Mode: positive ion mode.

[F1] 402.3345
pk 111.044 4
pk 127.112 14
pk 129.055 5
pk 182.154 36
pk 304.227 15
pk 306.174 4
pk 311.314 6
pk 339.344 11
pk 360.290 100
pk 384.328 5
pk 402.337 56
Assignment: Ion formula probably C24H45NNaO2+. This ion alone may not settle the call. Estimated probability 0.67. Elutes at 7.1 min.
Fragment ions: 111.044 C6H7O2+; 127.112 C8H15O+; 182.154 C11H20NO+; 360.290 C21H39NNaO2+; 402.337 C24H45NNaO2+ precursor

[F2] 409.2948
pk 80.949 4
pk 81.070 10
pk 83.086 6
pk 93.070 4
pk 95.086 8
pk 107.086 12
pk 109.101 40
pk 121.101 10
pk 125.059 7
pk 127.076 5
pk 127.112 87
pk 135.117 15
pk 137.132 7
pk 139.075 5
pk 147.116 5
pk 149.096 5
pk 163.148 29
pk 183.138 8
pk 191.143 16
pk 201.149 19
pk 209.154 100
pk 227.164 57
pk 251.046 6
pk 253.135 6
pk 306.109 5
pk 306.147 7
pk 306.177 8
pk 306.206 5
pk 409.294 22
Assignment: Ion formula probably C24H41O5+. Estimated probability 0.74. Elutes at 7.0 min.
Fragment ions: 81.070 C6H9+; 83.086 C6H11+; 93.070 C7H9+; 95.086 C7H11+; 107.086 C8H11+; 109.101 C8H13+; 121.101 C9H13+; 125.059 C7H9O2+; 127.076 C7H11O2+; 127.112 C8H15O+; 135.117 C10H15+; 137.132 C10H17+; 139.075 C8H11O2+; 147.116 C11H15+; 149.096 C10H13O+; 163.148 C12H19+; 183.138 C11H19O2+; 191.143 C13H19O+; 201.149 C11H21O3+; 209.154 C13H21O2+; 227.164 C13H23O3+; 409.294 C24H41O5+ precursor

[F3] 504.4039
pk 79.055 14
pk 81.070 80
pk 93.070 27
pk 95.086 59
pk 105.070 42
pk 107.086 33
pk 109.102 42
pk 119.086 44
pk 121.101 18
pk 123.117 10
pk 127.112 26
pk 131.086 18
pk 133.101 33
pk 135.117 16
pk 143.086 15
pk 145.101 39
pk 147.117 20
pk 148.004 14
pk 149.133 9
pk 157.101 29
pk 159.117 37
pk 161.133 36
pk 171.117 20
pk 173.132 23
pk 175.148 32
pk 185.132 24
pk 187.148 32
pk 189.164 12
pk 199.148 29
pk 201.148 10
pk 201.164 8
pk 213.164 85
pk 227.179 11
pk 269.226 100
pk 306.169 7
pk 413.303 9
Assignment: Ion formula probably C31H54NO4+. Estimated probability 0.82. Elutes at 7.4 min.
Fragment ions: 79.055 C6H7+; 81.070 C6H9+; 93.070 C7H9+; 95.086 C7H11+; 105.070 C8H9+; 107.086 C8H11+; 109.102 C8H13+; 119.086 C9H11+; 121.101 C9H13+; 123.117 C9H15+; 127.112 C8H15O+; 131.086 C10H11+; 133.101 C10H13+; 135.117 C10H15+; 143.086 C11H11+; 145.101 C11H13+; 147.117 C11H15+; 149.133 C11H17+; 157.101 C12H13+; 159.117 C12H15+; 161.133 C12H17+; 171.117 C13H15+; 173.132 C13H17+; 175.148 C13H19+; 185.132 C14H17+; 187.148 C14H19+; 189.164 C14H21+; 199.148 C15H19+; 201.164 C15H21+; 213.164 C16H21+; 227.179 C17H23+; 269.226 C20H29+

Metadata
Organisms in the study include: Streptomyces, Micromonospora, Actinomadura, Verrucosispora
MS platform: Q Exactive
Preparation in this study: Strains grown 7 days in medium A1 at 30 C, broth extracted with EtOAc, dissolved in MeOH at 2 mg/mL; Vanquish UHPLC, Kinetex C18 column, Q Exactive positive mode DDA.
Time: 7 days
Method: Q Exactive, C18, positive mode
Strain: PTE-081
Material: bacterial culture crude extract
Extract: ethyl acetate
Medium: medium A1
Project: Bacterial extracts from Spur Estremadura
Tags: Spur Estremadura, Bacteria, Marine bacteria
